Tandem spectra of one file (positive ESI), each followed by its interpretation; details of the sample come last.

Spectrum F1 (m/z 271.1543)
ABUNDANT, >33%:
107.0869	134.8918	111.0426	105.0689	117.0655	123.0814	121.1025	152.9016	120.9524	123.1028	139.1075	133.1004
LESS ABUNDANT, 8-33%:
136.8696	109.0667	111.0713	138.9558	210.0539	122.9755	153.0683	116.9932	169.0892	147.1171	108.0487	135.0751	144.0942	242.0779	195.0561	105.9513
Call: Best ion formula, uncertain: C14H23O5+. Much of the strong signal is not assigned to this ion. Elutes at 691 s.

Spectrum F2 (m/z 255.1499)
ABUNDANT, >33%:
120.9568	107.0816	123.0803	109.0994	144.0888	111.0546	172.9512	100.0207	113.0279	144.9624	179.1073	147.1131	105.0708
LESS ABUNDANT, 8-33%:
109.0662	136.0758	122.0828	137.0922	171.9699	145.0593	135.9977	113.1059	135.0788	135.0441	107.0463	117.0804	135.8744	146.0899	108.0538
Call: Small ions: 147.1131 C6H15N2O2+, 136.0758 C8H10NO+, 107.0816 C3H11N2O2+. Often a marker: 136.0758 (tyrosine immonium); isomers are possible. Elutes at 696 s.

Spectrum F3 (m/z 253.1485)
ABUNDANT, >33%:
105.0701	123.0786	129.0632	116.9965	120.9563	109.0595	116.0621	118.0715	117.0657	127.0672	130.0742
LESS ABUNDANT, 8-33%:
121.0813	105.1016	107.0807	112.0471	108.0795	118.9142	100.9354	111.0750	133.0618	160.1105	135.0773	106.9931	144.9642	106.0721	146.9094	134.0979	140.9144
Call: Small ions: 105.0701 C8H9+. Elutes at 701 s.

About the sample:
Listed for the study as a whole: rat, mouse
MS platform: 6530 QTOF/MS
Preparation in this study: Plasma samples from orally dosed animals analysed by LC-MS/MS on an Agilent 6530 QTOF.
Time: 4 h
Material: plasma
Title: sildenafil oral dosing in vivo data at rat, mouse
Tags: sildenafil, in vivo, oral dosing, rat, mouse
